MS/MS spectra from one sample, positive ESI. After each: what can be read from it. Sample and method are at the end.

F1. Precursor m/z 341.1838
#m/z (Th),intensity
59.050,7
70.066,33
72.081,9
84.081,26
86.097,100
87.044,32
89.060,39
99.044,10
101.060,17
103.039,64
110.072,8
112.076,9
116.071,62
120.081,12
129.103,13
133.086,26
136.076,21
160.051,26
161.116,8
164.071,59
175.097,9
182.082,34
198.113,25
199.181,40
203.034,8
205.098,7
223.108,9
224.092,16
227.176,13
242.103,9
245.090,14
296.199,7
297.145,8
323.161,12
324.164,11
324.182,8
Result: By mass alone: 136.076 C8H10NO+, 133.086 C6H13O3+, 129.103 C6H13N2O+, 120.081 C8H10N+, 116.071 C5H10NO2+, 112.076 C6H10NO+, 110.072 C5H8N3+, 103.039 C4H7O3+, 101.060 C5H9O2+, 99.044 C5H7O2+, 89.060 C4H9O2+, 87.044 C4H7O2+, 86.097 C5H12N+, 84.081 C5H10N+, 72.081 C4H10N+, 70.066 C4H8N+, 59.050 C3H7O+. Possible markers: 136.076 (tyrosine immonium), 133.086 (polyethylene glycol unit), 89.060 (polyethylene glycol unit). It comes off at 2.3 min.

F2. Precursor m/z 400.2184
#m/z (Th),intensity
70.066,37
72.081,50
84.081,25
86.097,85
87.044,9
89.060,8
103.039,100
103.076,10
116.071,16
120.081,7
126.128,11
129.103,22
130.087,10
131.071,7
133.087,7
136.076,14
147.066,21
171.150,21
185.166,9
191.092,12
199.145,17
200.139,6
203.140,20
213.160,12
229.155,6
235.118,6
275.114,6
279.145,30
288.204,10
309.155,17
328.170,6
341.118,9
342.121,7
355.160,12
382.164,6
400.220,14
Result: Tentative composition C16H34NO10+. It comes off at 2.3 min.
Peak assignments: m/z 87.044 C4H7O2+ | m/z 89.060 C4H9O2+ | m/z 103.039 C4H7O3+ | m/z 103.076 C5H11O2+ | m/z 131.071 C6H11O3+ | m/z 133.087 C6H13O3+ | m/z 147.066 C6H11O4+ | m/z 191.092 C8H15O5+ | m/z 235.118 C10H19O6+ loss of C6H15NO4 | m/z 279.145 C12H23O7+ loss of C4H11NO3 | m/z 309.155 C13H25O8+ loss of C3H9NO2 | m/z 355.160 C14H27O10+ loss of C2H7N | m/z 400.220 C16H34NO10+ precursor

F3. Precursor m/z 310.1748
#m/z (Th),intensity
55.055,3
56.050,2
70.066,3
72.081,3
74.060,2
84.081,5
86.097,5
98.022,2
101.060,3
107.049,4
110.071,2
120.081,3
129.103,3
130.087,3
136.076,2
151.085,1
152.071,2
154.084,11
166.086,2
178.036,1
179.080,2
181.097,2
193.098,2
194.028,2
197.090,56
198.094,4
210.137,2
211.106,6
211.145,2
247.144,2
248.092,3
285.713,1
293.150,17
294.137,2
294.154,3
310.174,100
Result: Ion C13H25N3NaO4+, likely [M+Na]+ of C13H25N3O4; structure open. It comes off at 2.2 min.
Peak assignments: m/z 55.055 C4H7+ | m/z 70.066 C4H8N+ | m/z 72.081 C4H10N+ | m/z 84.081 C5H10N+ | m/z 86.097 C5H12N+ | m/z 101.060 C5H9O2+ | m/z 107.049 C7H7O+ | m/z 120.081 C8H10N+ loss of C5H15N2NaO4 | m/z 129.103 C6H13N2O+ loss of C7H12NNaO3 | m/z 130.087 C6H12NO2+ loss of C7H13N2NaO2 | m/z 136.076 C8H10NO+ loss of C5H15N2NaO3 | m/z 154.084 C6H13NNaO2+ loss of C7H12N2O2 | m/z 197.090 C7H14N2NaO3+ loss of C6H11NO | m/z 211.106 C8H16N2NaO3+ loss of C5H9NO | m/z 310.174 C13H25N3NaO4+ precursor

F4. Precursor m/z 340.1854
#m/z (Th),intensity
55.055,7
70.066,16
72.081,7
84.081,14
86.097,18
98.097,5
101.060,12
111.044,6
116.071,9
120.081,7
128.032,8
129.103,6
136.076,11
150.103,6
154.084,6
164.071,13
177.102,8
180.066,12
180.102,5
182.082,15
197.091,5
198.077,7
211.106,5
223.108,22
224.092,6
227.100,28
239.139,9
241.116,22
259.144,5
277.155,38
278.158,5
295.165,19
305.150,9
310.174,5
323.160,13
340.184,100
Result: Ion C14H27N3NaO5+, likely [M+Na]+ of C14H27N3O5; structure open. It comes off at 2.2 min.
Peak assignments: m/z 55.055 C4H7+ | m/z 70.066 C4H8N+ | m/z 72.081 C4H10N+ | m/z 84.081 C5H10N+ | m/z 86.097 C5H12N+ | m/z 98.097 C6H12N+ | m/z 101.060 C5H9O2+ | m/z 111.044 C6H7O2+ | m/z 116.071 C5H10NO2+ | m/z 120.081 C8H10N+ | m/z 128.032 C3H7NNaO3+ | m/z 129.103 C6H13N2O+ | m/z 136.076 C8H10NO+ | m/z 150.103 C8H12N3+ loss of C6H15NaO5 | m/z 154.084 C6H13NNaO2+ loss of C8H14N2O3 | m/z 164.071 C9H10NO2+ loss of C5H17N2NaO3 | m/z 177.102 C10H13N2O+ loss of C4H14NNaO4 | m/z 180.066 C9H10NO3+ loss of C5H17N2NaO2 | m/z 180.102 C10H14NO2+ loss of C4H13N2NaO3 | m/z 182.082 C9H12NO3+ loss of C5H15N2NaO2 | m/z 197.091 C7H14N2NaO3+ loss of C7H13NO2 | m/z 198.077 C9H12NO4+ loss of C5H15N2NaO | m/z 211.106 C8H16N2NaO3+ loss of C6H11NO2 | m/z 223.108 C11H15N2O3+ loss of C3H12NNaO2 | m/z 224.092 C11H14NO4+ loss of C3H13N2NaO | m/z 227.100 C8H16N2NaO4+ loss of C6H11NO | m/z 239.139 C12H19N2O3+ loss of C2H8NNaO2 | m/z 241.116 C9H18N2NaO4+ loss of C5H9NO | m/z 310.174 C13H25N3NaO4+ loss of CH2O | m/z 340.184 C14H27N3NaO5+ precursor

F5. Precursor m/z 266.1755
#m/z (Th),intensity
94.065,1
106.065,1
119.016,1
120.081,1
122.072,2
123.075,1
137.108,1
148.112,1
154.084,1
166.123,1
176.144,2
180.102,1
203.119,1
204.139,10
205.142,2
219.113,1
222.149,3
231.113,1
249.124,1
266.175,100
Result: Tentative composition C15H24NO3+. This ion alone may not settle the call. It comes off at 2.3 min.
Peak assignments: m/z 94.065 C6H8N+ loss of C9H16O3 | m/z 106.065 C7H8N+ loss of C8H16O3 | m/z 120.081 C8H10N+ loss of C7H14O3 | m/z 148.112 C10H14N+ loss of C5H10O3 | m/z 166.123 C10H16NO+ loss of C5H8O2 | m/z 176.144 C12H18N+ loss of C3H6O3 | m/z 180.102 C10H14NO2+ loss of C5H10O | m/z 204.139 C13H18NO+ loss of C2H6O2 | m/z 222.149 C13H20NO2+ loss of C2H4O | m/z 266.175 C15H24NO3+ precursor

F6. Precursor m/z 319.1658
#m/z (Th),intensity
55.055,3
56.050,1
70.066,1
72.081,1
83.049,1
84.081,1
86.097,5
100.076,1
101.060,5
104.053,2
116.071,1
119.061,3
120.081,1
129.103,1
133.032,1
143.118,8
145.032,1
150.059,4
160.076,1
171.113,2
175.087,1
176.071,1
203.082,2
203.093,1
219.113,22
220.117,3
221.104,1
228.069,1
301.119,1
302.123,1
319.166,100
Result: Tentative composition C17H23N2O4+. It comes off at 2.3 min.
Candidates for C17H23N2O4 [M]+, with the chance of each: O=C(O)CCCCn1c[n+](CCCCC(=O)O)c2ccccc21 (in silico) 15% | something else 85%
Peak assignments: m/z 55.055 C4H7+ | m/z 56.050 C3H6N+ | m/z 70.066 C4H8N+ | m/z 83.049 C5H7O+ | m/z 84.081 C5H10N+ | m/z 86.097 C5H12N+ | m/z 101.060 C5H9O2+ | m/z 119.061 C7H7N2+ | m/z 143.118 C7H15N2O+ loss of C10H8O3 | m/z 160.076 C10H10NO+ loss of C7H13NO3 | m/z 171.113 C8H15N2O2+ loss of C9H8O2 | m/z 175.087 C10H11N2O+ loss of C7H12O3 | m/z 203.082 C11H11N2O2+ loss of C6H12O2 | m/z 219.113 C12H15N2O2+ loss of C5H8O2 | m/z 319.166 C17H23N2O4+ precursor

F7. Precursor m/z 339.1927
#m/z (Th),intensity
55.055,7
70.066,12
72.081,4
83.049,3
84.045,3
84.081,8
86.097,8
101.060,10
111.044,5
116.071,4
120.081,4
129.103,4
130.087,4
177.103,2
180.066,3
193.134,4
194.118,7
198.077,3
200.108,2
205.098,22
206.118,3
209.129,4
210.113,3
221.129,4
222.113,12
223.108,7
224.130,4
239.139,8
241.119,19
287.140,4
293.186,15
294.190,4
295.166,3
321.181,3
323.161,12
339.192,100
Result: Tentative composition C17H27N2O5+. It comes off at 2.2 min.
Peak assignments: m/z 55.055 C4H7+ | m/z 70.066 C4H8N+ | m/z 72.081 C4H10N+ | m/z 83.049 C5H7O+ | m/z 84.045 C4H6NO+ | m/z 84.081 C5H10N+ | m/z 86.097 C5H12N+ | m/z 101.060 C5H9O2+ | m/z 111.044 C6H7O2+ | m/z 116.071 C5H10NO2+ | m/z 120.081 C8H10N+ | m/z 129.103 C6H13N2O+ | m/z 130.087 C6H12NO2+ | m/z 177.103 C10H13N2O+ loss of C7H14O4 | m/z 180.066 C9H10NO3+ loss of C8H17NO2 | m/z 193.134 C11H17N2O+ loss of C6H10O4 | m/z 194.118 C11H16NO2+ loss of C6H11NO3 | m/z 198.077 C9H12NO4+ loss of C8H15NO | m/z 205.098 C11H13N2O2+ loss of C6H14O3 | m/z 206.118 C12H16NO2+ loss of C5H11NO3 | m/z 209.129 C11H17N2O2+ loss of C6H10O3 | m/z 210.113 C11H16NO3+ loss of C6H11NO2 | m/z 221.129 C12H17N2O2+ loss of C5H10O3 | m/z 222.113 C12H16NO3+ loss of C5H11NO2 | m/z 223.108 C11H15N2O3+ loss of C6H12O2 | m/z 224.130 C12H18NO3+ loss of C5H9NO2 | m/z 239.139 C12H19N2O3+ loss of C5H8O2 | m/z 241.119 C11H17N2O4+ loss of C6H10O | m/z 287.140 C16H19N2O3+ loss of CH8O2 | m/z 293.186 C16H25N2O3+ loss of CH2O2 | m/z 295.166 C15H23N2O4+ loss of C2H4O | m/z 321.181 C17H25N2O4+ loss of H2O | m/z 323.161 C16H23N2O5+ loss of CH4 | m/z 339.192 C17H27N2O5+ precursor

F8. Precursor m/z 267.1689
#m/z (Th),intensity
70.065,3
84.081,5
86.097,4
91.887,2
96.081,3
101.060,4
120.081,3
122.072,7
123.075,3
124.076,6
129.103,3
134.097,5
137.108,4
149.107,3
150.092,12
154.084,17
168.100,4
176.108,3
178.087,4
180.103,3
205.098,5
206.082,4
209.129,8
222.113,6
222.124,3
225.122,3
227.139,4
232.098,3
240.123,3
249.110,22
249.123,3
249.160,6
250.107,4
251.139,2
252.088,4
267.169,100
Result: Tentative composition C12H24N2NaO3+. This scan alone may not settle the call. It comes off at 2.2 min.

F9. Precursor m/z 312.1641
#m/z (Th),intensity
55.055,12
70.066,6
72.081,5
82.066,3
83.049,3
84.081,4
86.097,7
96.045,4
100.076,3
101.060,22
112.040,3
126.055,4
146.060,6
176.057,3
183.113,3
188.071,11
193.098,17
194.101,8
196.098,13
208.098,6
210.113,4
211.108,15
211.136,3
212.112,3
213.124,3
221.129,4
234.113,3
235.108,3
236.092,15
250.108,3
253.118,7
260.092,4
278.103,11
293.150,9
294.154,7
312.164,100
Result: Mass differences fit H2O to 294.154. By mass alone: 126.055 C6H8NO2+, 112.040 C5H6NO2+, 101.060 C5H9O2+, 100.076 C5H10NO+, 96.045 C5H6NO+, 86.097 C5H12N+, 84.081 C5H10N+, 83.049 C5H7O+, 82.066 C5H8N+, 72.081 C4H10N+, 70.066 C4H8N+, 55.055 C4H7+. Possible markers: 86.097 (leucine or isoleucine immonium), 84.081 (lysine or pipecolate immonium), 70.066 (proline immonium). It comes off at 2.3 min.

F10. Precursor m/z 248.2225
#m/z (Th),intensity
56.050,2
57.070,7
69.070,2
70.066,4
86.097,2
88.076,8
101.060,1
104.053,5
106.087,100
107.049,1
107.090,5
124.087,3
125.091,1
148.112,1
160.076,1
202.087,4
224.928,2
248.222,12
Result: Ion C13H30NO3+, likely [M+H]+ of C13H29NO3; structure open. Likely class: Organonitrogen compounds. It comes off at 2.3 min.
Peak assignments: m/z 57.070 C4H9+ loss of C9H21NO3 | m/z 70.066 C4H8N+ loss of C9H22O3 | m/z 88.076 C4H10NO+ loss of C9H20O2 | m/z 106.087 C4H12NO2+ loss of C9H18O | m/z 248.222 C13H30NO3+ precursor

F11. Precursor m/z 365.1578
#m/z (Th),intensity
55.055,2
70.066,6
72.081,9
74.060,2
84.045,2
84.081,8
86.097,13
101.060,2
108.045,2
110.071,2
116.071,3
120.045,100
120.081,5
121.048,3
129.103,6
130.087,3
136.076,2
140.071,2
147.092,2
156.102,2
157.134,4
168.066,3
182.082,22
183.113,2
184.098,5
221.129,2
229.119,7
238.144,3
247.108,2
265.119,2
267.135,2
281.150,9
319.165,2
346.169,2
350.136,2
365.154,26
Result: By mass alone: 129.103 C6H13N2O+, 86.097 C5H12N+, 84.081 C5H10N+, 72.081 C4H10N+, 70.066 C4H8N+. Formula candidates: C15H21N6O5+ (97% of fragment height). It comes off at 2.2 min.

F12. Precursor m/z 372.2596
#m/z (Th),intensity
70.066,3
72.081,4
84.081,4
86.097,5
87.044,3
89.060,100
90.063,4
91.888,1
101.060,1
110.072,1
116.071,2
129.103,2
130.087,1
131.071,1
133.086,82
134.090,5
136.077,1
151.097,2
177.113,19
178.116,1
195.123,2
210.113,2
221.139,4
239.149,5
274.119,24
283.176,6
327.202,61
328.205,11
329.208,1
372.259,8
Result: Ion C16H38NO8+, likely [M+NH4]+ of C16H34O8; structure open. Likely class: Organooxygen compounds. It comes off at 2.2 min.
Candidates for C16H34O8 [M+NH4]+, with the chance of each: CCOCCOCCOCCOCCOCCOCCOCCO 30% | CCC(O)COCCOCCOCCOCCOCCOCCO 5% | something else 65%
Peak assignments: m/z 89.060 C4H9O2+ | m/z 133.086 C6H13O3+ | m/z 177.113 C8H17O4+ loss of C8H21NO4 | m/z 239.149 C10H23O6+ loss of C6H15NO2 | m/z 283.176 C12H27O7+ loss of C4H11NO | m/z 327.202 C14H31O8+ loss of C2H7N | m/z 372.259 C16H38NO8+ precursor

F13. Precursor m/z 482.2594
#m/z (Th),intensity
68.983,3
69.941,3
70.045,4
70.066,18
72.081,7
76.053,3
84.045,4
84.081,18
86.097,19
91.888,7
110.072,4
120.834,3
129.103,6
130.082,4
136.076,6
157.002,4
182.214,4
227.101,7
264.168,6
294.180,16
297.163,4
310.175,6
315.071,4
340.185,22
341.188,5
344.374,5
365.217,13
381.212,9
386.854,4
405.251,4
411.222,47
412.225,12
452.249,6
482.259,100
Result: Tentative composition C20H37N5NaO7+. It comes off at 2.2 min.
Peak assignments: m/z 70.066 C4H8N+ | m/z 72.081 C4H10N+ | m/z 84.045 C4H6NO+ | m/z 84.081 C5H10N+ | m/z 86.097 C5H12N+ | m/z 110.072 C5H8N3+ | m/z 129.103 C6H13N2O+ | m/z 136.076 C8H10NO+ | m/z 227.101 C8H16N2NaO4+ | m/z 264.168 C12H23N3NaO2+ | m/z 294.180 C13H25N3NaO3+ loss of C7H12N2O4 | m/z 310.175 C13H25N3NaO4+ loss of C7H12N2O3 | m/z 340.185 C14H27N3NaO5+ loss of C6H10N2O2 | m/z 365.217 C16H30N4NaO4+ loss of C4H7NO3 | m/z 381.212 C16H30N4NaO5+ loss of C4H7NO2 | m/z 411.222 C17H32N4NaO6+ loss of C3H5NO | m/z 452.249 C19H35N5NaO6+ loss of CH2O | m/z 482.259 C20H37N5NaO7+ precursor

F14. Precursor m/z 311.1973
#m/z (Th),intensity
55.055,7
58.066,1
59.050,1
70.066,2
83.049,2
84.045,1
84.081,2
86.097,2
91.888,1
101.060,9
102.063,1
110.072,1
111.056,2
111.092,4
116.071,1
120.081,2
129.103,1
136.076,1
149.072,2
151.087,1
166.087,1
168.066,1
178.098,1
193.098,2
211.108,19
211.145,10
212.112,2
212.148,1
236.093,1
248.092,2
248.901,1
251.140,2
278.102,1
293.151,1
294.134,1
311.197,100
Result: Tentative composition C16H27N2O4+. The call may need more than this one scan. It comes off at 2.3 min.
Peak assignments: m/z 55.055 C4H7+ | m/z 58.066 C3H8N+ | m/z 59.050 C3H7O+ | m/z 70.066 C4H8N+ | m/z 83.049 C5H7O+ | m/z 84.045 C4H6NO+ | m/z 84.081 C5H10N+ | m/z 86.097 C5H12N+ | m/z 101.060 C5H9O2+ | m/z 111.056 C5H7N2O+ | m/z 111.092 C6H11N2+ | m/z 116.071 C5H10NO2+ loss of C11H17NO2 | m/z 120.081 C8H10N+ loss of C8H17NO4 | m/z 129.103 C6H13N2O+ loss of C10H14O3 | m/z 136.076 C8H10NO+ loss of C8H17NO3 | m/z 149.072 C8H9N2O+ loss of C8H18O3 | m/z 151.087 C8H11N2O+ loss of C8H16O3 | m/z 166.087 C9H12NO2+ loss of C7H15NO2 | m/z 168.066 C8H10NO3+ loss of C8H17NO | m/z 193.098 C10H13N2O2+ loss of C6H14O2 | m/z 211.108 C10H15N2O3+ loss of C6H12O | m/z 211.145 C11H19N2O2+ loss of C5H8O2 | m/z 251.140 C13H19N2O3+ loss of C3H8O | m/z 311.197 C16H27N2O4+ precursor

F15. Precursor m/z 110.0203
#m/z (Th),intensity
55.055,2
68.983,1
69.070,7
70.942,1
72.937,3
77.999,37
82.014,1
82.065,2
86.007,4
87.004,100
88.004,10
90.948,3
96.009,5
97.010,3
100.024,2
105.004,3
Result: Likely magnesium adduct ion: MgC2H4N3O+. This scan alone may not settle the call. It comes off at 2.2 min.

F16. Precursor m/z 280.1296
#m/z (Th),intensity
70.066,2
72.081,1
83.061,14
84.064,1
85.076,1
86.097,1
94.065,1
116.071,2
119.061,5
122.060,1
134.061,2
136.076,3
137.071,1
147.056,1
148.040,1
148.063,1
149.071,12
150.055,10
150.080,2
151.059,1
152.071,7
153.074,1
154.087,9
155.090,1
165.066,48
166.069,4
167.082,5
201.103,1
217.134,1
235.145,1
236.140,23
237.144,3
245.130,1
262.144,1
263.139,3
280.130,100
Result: Tentative composition C13H18N3O4+. This ion alone may not settle the call. It comes off at 2.2 min.
Peak assignments: m/z 83.061 C4H7N2+ loss of C9H11NO4 | m/z 119.061 C7H7N2+ loss of C6H11NO4 | m/z 136.076 C8H10NO+ loss of C5H8N2O3 | m/z 149.071 C8H9N2O+ loss of C5H9NO3 | m/z 150.055 C8H8NO2+ loss of C5H10N2O2 | m/z 152.071 C8H10NO2+ loss of C5H8N2O2 | m/z 154.087 C8H12NO2+ loss of C5H6N2O2 | m/z 165.066 C8H9N2O2+ loss of C5H9NO2 | m/z 167.082 C8H11N2O2+ loss of C5H7NO2 | m/z 236.140 C12H18N3O2+ loss of CO2 | m/z 280.130 C13H18N3O4+ precursor

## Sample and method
Organism: Homo sapiens
Mass spectrometer: Q Exactive
Preparation in this study: Feces extracted with methanol-water (1:1), sulfadimethoxine internal standard; reverse phase C18 LC, Q Exactive, electrospray positive mode.
Sample: method: Q Exactive, C18 reverse phase, positive mode; material form: aqueous; material: feces; extract: methanol-water (1:1); treatment: vegan diet
Dataset: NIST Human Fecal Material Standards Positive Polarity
